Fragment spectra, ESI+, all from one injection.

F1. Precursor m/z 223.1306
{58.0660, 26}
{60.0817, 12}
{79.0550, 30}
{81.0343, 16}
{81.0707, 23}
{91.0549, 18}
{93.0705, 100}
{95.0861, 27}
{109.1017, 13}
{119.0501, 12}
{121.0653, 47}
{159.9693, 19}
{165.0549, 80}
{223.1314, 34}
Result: Ion formula probably C11H20NaO3+. Confidence 0.82. Eluted at 928 s.
Peak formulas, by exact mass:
  79.0550 = C6H7+
  81.0343 = C5H5O+
  81.0707 = C6H9+
  91.0549 = C7H7+
  93.0705 = C7H9+
  95.0861 = C7H11+
  109.1017 = C8H13+
  121.0653 = C8H9O+
  223.1314 = C11H20NaO3+ (precursor)

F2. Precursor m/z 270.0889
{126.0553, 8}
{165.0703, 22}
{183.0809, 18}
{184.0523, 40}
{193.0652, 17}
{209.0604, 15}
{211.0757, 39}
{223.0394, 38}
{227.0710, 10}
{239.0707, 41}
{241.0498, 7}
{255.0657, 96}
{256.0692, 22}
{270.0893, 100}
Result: Probably not a sample metabolite as such: calcium adduct ion, CaC10H18N2O4+. Confidence 0.77. Eluted at 929 s.

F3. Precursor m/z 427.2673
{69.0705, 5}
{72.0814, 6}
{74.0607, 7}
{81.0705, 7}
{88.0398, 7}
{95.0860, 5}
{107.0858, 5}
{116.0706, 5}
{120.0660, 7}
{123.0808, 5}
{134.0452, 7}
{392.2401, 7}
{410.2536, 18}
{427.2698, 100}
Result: Fragments with one fitting formula: 123.0808 C8H11O+, 120.0660 C4H10NO3+, 116.0706 C5H10NO2+, 107.0858 C8H11+, 95.0860 C7H11+, 88.0398 C3H6NO2+, 81.0705 C6H9+, 74.0607 C3H8NO+, 72.0814 C4H10N+, 69.0705 C5H9+. Eluted at 930 s.

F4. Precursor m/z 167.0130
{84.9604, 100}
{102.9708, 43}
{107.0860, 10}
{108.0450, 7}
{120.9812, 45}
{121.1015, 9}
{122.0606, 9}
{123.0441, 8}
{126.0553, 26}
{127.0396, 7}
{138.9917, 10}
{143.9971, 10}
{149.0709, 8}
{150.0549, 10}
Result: Unknown. Eluted at 931 s.

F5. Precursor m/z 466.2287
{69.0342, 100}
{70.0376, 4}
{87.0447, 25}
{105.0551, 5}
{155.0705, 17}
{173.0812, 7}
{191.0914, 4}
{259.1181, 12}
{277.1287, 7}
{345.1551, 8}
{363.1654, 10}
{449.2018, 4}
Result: [M+NH4]+ of C20H32O11; best candidate, uncertain: CC(O)CC(=O)OC(C)CC(=O)OC(C)CC(=O)OC(C)CC(=O)OC(C)CC(=O)O. Confidence 0.67. Eluted at 931 s.
Peak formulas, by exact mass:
  69.0342 = C4H5O+
  87.0447 = C4H7O2+
  105.0551 = C4H9O3+
  155.0705 = C8H11O3+
  173.0812 = C8H13O4+
  259.1181 = C12H19O6+
  277.1287 = C12H21O7+
  345.1551 = C16H25O8+
Possible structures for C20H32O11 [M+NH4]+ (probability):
  CC(O)CC(=O)OC(C)CC(=O)OC(C)CC(=O)OC(C)CC(=O)OC(C)CC(=O)O, p=0.67
  none of these, p=0.33

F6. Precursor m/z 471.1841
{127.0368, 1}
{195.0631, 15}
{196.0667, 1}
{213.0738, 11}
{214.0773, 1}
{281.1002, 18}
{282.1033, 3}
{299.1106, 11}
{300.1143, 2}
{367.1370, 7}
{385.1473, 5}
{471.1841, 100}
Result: Likely CC(O)CC(=O)OC(C)CC(=O)OC(C)CC(=O)OC(C)CC(=O)OC(C)CC(=O)O (C20H32O11, [M+Na]+). Class: Carboxylic acids and derivatives. Confidence 0.78. Eluted at 931 s.
Peak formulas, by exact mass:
  127.0368 = C4H8NaO3+
  195.0631 = C8H12NaO4+
  213.0738 = C8H14NaO5+
  281.1002 = C12H18NaO6+
  299.1106 = C12H20NaO7+
  367.1370 = C16H24NaO8+
  471.1841 = C20H32NaO11+ (precursor)
Possible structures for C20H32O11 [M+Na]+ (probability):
  CC(O)CC(=O)OC(C)CC(=O)OC(C)CC(=O)OC(C)CC(=O)OC(C)CC(=O)O, p=0.78
  none of these, p=0.22

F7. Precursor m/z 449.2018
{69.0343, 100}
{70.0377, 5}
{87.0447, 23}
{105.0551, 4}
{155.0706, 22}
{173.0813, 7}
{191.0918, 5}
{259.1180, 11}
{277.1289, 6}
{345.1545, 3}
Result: Likely CC(O)CC(=O)OC(C)CC(=O)OC(C)CC(=O)OC(C)CC(=O)OC(C)CC(=O)O (C20H32O11, [M+H]+). Class: Carboxylic acids and derivatives. Confidence 0.76. Eluted at 932 s.
Peak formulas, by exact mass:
  69.0343 = C4H5O+
  87.0447 = C4H7O2+
  105.0551 = C4H9O3+
  155.0706 = C8H11O3+
  173.0813 = C8H13O4+
  191.0918 = C8H15O5+
  259.1180 = C12H19O6+
  277.1289 = C12H21O7+
Possible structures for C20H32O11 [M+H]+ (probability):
  CC(O)CC(=O)OC(C)CC(=O)OC(C)CC(=O)OC(C)CC(=O)OC(C)CC(=O)O, p=0.76
  none of these, p=0.24

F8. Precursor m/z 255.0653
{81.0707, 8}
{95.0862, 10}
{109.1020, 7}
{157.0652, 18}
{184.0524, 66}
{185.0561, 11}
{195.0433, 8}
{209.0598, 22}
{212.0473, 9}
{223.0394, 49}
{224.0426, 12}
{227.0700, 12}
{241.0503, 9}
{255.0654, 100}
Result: Ion C15H11O4+, likely [M+H]+ of C15H10O4; structure open. Confidence 0.82. Eluted at 933 s.
Peak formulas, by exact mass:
  157.0652 = C11H9O+
  184.0524 = C12H8O2+•
  209.0598 = C14H9O2+
  212.0473 = C13H8O3+•
  241.0503 = C14H9O4+
  255.0654 = C15H11O4+ (precursor)

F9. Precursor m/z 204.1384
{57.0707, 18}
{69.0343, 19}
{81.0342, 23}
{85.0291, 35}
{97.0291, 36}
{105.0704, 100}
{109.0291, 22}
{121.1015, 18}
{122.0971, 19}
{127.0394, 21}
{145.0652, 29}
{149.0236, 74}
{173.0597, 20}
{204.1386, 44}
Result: Ion C13H18NO+, likely [M+H]+ of C13H17NO; structure open. Confidence 0.85. Eluted at 933 s.
Peak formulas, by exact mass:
  57.0707 = C4H9+
  69.0343 = C4H5O+
  81.0342 = C5H5O+
  105.0704 = C8H9+
  121.1015 = C9H13+
  122.0971 = C8H12N+
  145.0652 = C10H9O+
  204.1386 = C13H18NO+ (precursor)

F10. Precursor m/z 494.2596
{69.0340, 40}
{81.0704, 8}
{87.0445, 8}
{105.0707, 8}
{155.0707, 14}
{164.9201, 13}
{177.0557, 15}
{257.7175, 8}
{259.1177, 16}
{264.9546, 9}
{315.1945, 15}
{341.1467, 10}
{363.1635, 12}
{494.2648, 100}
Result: Fragments with one fitting formula: 155.0707 C8H11O3+, 105.0707 C8H9+, 87.0445 C4H7O2+, 81.0704 C6H9+, 69.0340 C4H5O+. Eluted at 934 s.

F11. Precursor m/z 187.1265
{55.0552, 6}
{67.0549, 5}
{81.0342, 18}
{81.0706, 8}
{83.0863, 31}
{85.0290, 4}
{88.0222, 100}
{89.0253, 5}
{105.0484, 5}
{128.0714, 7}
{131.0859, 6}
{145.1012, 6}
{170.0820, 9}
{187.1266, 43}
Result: Tentatively 3-cyclohexyl-1,1-dimethylthiourea, CN(C)C(=S)NC1CCCCC1 or a related isomer (C9H18N2S, [M+H]+). Confidence 0.51. Eluted at 935 s.
Peak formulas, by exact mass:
  55.0552 = C4H7+
  67.0549 = C5H7+
  81.0706 = C6H9+
  83.0863 = C6H11+
  88.0222 = C3H6NS+
  105.0484 = C3H9N2S+
  187.1266 = C9H19N2S+ (precursor)
Possible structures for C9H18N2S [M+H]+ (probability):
  3-cyclohexyl-1,1-dimethylthiourea, CN(C)C(=S)NC1CCCCC1, p=0.34
  none of these, p=0.66

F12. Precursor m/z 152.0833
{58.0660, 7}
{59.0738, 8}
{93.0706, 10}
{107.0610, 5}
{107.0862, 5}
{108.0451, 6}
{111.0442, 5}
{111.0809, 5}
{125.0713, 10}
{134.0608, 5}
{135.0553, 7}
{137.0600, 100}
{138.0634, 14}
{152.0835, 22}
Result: Ion formula probably C7H10N3O+. Much of the strong signal is not assigned to this ion. Eluted at 936 s.

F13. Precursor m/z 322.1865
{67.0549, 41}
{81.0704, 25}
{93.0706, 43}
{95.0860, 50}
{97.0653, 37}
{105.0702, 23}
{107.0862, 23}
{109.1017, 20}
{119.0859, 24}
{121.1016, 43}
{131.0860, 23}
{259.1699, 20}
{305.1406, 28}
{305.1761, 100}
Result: Fragments with one fitting formula: 121.1016 C9H13+, 119.0859 C9H11+, 109.1017 C8H13+, 107.0862 C8H11+, 105.0702 C8H9+, 97.0653 C6H9O+, 95.0860 C7H11+, 93.0706 C7H9+, 81.0704 C6H9+, 67.0549 C5H7+. Eluted at 937 s.

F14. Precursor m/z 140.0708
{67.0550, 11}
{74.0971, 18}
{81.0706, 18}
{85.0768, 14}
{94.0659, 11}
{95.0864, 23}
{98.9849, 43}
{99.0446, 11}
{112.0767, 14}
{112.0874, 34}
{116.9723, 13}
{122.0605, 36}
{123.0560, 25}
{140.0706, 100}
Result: Composition C7H10NO2+; not identified further. Eluted at 937 s.

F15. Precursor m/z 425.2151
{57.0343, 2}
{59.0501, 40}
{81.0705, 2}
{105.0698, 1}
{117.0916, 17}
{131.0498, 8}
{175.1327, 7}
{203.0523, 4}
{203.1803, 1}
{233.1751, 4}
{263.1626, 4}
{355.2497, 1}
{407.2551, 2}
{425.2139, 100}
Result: Ion formula probably C20H34NaO8+. The call may need more than this one scan. Confidence 0.64. Eluted at 938 s.
Peak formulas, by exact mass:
  57.0343 = C3H5O+
  59.0501 = C3H7O+
  81.0705 = C6H9+
  117.0916 = C6H13O2+
  131.0498 = C9H7O+
  175.1327 = C9H19O3+
  233.1751 = C12H25O4+
  263.1626 = C14H24NaO3+
  425.2139 = C20H34NaO8+ (precursor)

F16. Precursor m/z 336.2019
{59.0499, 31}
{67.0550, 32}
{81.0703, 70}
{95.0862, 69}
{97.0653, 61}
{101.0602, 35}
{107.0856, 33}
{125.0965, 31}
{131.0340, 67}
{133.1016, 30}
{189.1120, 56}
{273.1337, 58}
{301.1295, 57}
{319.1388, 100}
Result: Ion formula probably C15H30NO7+. The call may need more than this one scan. Confidence 0.78. Eluted at 940 s.
Peak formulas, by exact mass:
  59.0499 = C3H7O+
  67.0550 = C5H7+
  81.0703 = C6H9+
  95.0862 = C7H11+
  97.0653 = C6H9O+
  101.0602 = C5H9O2+
  107.0856 = C8H11+
  125.0965 = C8H13O+
  131.0340 = C5H7O4+
  133.1016 = C10H13+
  189.1120 = C9H17O4+
  273.1337 = C13H21O6+

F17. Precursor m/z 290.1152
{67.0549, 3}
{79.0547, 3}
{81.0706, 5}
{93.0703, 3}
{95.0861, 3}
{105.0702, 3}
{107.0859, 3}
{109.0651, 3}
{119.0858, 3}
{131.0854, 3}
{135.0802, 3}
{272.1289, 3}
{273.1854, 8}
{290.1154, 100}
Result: Composition C17H17NNaO2+; not identified further. Class: Cinnamic acids and derivatives. This ion alone may not settle the call. Confidence 0.92. Eluted at 940 s.
Peak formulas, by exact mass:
  67.0549 = C5H7+
  79.0547 = C6H7+
  81.0706 = C6H9+
  93.0703 = C7H9+
  95.0861 = C7H11+
  105.0702 = C8H9+
  107.0859 = C8H11+
  109.0651 = C7H9O+
  119.0858 = C9H11+
  131.0854 = C10H11+
  135.0802 = C9H11O+
  290.1154 = C17H17NNaO2+ (precursor)

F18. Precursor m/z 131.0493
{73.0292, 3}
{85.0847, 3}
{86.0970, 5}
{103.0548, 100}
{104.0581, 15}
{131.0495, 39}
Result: Composition C9H7O+; not identified further. A better scan would help confirm this. Confidence 0.94. Eluted at 940 s.
Peak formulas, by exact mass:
  103.0548 = C8H7+
  131.0495 = C9H7O+ (precursor)

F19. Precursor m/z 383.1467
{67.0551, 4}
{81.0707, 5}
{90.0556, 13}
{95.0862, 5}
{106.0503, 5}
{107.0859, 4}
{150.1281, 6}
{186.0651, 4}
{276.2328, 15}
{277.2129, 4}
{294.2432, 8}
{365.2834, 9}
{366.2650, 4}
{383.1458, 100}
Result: Ion C20H24NaO6+, likely [M+Na]+ of C20H24O6; structure open. Eluted at 940 s.

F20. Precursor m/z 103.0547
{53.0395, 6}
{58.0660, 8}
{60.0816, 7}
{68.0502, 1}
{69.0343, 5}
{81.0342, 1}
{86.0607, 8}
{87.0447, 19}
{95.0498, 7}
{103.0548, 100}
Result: Composition C8H7+; not identified further. Possibly formed in the source. Eluted at 940 s.

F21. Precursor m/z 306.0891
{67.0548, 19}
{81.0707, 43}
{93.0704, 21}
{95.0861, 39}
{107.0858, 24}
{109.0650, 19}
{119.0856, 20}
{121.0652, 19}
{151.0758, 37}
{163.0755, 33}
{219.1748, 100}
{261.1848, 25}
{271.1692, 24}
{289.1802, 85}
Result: Ion C17H17KNO2+, likely [M+K]+ of C17H17NO2; structure open. This ion alone may not settle the call. Confidence 0.71. Eluted at 941 s.
Peak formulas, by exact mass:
  67.0548 = C5H7+
  81.0707 = C6H9+
  93.0704 = C7H9+
  95.0861 = C7H11+
  107.0858 = C8H11+
  109.0650 = C7H9O+
  119.0856 = C9H11+
  121.0652 = C8H9O+
  151.0758 = C9H11O2+
  163.0755 = C10H11O2+

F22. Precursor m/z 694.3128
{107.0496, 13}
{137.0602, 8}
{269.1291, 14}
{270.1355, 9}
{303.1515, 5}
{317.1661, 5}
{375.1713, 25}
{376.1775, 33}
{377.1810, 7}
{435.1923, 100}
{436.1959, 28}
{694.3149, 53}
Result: Fragments with one fitting formula: 137.0602 C8H9O2+, 107.0496 C7H7O+. Ranked ion formulas (unconfirmed): C40H44N3O8+, score 0.17. Eluted at 941 s.

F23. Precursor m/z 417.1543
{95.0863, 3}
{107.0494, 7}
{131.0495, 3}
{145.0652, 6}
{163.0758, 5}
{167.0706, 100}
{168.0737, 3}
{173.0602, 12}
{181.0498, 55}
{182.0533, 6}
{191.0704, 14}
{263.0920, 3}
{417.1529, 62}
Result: Fragments with one fitting formula: 145.0652 C10H9O+, 107.0494 C7H7O+. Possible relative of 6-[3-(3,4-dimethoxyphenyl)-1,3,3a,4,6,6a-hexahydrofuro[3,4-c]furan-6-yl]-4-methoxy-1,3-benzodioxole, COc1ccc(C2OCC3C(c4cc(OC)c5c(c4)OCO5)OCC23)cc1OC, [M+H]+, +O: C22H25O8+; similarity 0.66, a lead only. Eluted at 943 s.

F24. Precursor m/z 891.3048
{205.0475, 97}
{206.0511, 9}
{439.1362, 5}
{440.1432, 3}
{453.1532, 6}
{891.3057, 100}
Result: Ion C44H52NaO18+, likely [M+Na]+ of C44H52O18; structure open. Confidence 0.81. Eluted at 944 s.
Peak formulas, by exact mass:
  205.0475 = C9H10NaO4+
  453.1532 = C23H26NaO8+
  891.3057 = C44H52NaO18+ (precursor)
Possible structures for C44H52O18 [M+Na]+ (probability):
  COc1cc(C(=O)C(CO)Oc2c(OC)cc(C3OCC4C(c5cc(OC)c(OC(CO)C(O)c6cc(OC)c(O)c(OC)c6)c(OC)c5)OCC34)cc2OC)cc(OC)c1O (in silico), p=0.14
  COc1cc(C(=O)C(CO)Oc2c(OC)cc(C(O)C(CO)Oc3c(OC)cc(C4OCC5C(c6cc(OC)c(O)c(OC)c6)OCC45)cc3OC)cc2OC)cc(OC)c1O (in silico), p=0.04
  none of these, p=0.82

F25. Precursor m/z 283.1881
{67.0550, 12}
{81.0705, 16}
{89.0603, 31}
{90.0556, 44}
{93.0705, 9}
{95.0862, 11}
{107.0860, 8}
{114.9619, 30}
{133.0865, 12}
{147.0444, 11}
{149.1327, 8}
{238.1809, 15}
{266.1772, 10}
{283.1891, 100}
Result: Ion formula probably C14H28NaO4+. Confidence 0.79. Eluted at 944 s.
Peak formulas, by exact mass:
  67.0550 = C5H7+
  81.0705 = C6H9+
  93.0705 = C7H9+
  95.0862 = C7H11+
  107.0860 = C8H11+
  149.1327 = C11H17+
  283.1891 = C14H28NaO4+ (precursor)

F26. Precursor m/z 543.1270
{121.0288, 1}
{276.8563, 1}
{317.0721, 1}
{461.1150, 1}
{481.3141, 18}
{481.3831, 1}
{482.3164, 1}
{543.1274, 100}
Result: Ion formula probably C25H28KO11+. This ion alone may not settle the call. Eluted at 944 s.

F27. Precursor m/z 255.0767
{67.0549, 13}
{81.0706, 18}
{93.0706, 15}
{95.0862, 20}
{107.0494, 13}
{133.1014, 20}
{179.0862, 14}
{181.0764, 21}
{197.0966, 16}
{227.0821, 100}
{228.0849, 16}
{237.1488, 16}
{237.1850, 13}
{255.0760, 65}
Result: Ion C14H11N2O3+, likely [M+H]+ of C14H10N2O3; structure open. Eluted at 945 s.

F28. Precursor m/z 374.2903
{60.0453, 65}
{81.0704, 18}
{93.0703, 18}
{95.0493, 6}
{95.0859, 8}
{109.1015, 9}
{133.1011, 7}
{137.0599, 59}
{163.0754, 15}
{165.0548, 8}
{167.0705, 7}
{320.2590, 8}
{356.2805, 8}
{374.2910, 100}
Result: Ion formula probably C20H40NO5+. Confidence 0.76. Eluted at 945 s.
Peak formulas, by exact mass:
  60.0453 = C2H6NO+
  81.0704 = C6H9+
  93.0703 = C7H9+
  95.0493 = C6H7O+
  95.0859 = C7H11+
  109.1015 = C8H13+
  133.1011 = C10H13+
  137.0599 = C8H9O2+
  163.0754 = C10H11O2+
  165.0548 = C9H9O3+
  167.0705 = C9H11O3+
  320.2590 = C20H34NO2+
  356.2805 = C20H38NO4+
  374.2910 = C20H40NO5+ (precursor)

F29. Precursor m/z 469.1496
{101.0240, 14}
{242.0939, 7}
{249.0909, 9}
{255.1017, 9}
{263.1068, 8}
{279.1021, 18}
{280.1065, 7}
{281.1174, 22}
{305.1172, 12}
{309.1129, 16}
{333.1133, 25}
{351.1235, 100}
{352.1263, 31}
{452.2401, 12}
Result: Ion C25H25O9+, likely [M+H]+ of C25H24O9; structure open. Confidence 0.72. Eluted at 945 s.
Peak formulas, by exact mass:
  101.0240 = C4H5O3+
  255.1017 = C16H15O3+
  263.1068 = C18H15O2+
  279.1021 = C18H15O3+
  281.1174 = C18H17O3+
  309.1129 = C19H17O4+
  333.1133 = C21H17O4+
  351.1235 = C21H19O5+

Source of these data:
Sample origin: Cyrtopodium glutiniferum
MS platform: Q Exactive Plus
Preparation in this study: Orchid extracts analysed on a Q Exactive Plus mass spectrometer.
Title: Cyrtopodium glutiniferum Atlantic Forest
